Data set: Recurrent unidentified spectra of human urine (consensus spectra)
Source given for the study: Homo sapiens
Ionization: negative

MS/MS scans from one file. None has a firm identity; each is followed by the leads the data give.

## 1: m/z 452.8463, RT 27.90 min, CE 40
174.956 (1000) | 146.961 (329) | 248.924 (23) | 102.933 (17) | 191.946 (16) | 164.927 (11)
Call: Reads as inorganic or metal-containing ion. (p = 0.80)

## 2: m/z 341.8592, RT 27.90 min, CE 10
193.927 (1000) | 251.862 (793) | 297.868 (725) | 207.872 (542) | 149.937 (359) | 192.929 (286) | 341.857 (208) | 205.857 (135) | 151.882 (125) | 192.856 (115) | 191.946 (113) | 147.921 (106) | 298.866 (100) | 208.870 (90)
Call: Reads as inorganic or metal-containing ion. A better scan would help confirm this. (p = 0.78)

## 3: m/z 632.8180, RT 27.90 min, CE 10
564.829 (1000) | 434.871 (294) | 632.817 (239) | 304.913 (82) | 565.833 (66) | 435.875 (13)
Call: Reads as inorganic or metal-containing ion. (p = 0.80)

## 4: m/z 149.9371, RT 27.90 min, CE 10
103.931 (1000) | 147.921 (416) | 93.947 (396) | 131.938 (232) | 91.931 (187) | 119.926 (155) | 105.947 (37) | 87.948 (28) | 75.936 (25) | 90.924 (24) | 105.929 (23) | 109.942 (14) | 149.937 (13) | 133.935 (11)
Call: Reads as inorganic or metal-containing ion. (p = 0.80)

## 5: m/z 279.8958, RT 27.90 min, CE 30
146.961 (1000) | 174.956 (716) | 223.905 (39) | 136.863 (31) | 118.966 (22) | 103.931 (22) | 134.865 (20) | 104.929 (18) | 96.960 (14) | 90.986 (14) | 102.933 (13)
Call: Reads as inorganic or metal-containing ion. (p = 0.80)

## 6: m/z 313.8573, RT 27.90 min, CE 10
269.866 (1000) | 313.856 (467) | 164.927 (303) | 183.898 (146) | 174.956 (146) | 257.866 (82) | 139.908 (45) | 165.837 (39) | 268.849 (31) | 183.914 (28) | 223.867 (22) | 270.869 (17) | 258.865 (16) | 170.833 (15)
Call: Reads as inorganic or metal-containing ion. (p = 0.80)

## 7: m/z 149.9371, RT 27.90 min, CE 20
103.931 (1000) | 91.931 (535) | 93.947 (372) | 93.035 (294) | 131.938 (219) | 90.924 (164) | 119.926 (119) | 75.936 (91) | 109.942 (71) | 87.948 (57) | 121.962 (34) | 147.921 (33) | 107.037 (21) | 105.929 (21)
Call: Reads as inorganic or metal-containing ion. (p = 0.80)

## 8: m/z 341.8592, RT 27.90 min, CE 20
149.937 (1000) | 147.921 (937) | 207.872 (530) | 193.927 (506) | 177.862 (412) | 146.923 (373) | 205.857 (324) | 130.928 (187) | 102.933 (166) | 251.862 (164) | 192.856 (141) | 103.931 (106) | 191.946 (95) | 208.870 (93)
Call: Reads as inorganic or metal-containing ion. (p = 0.80)
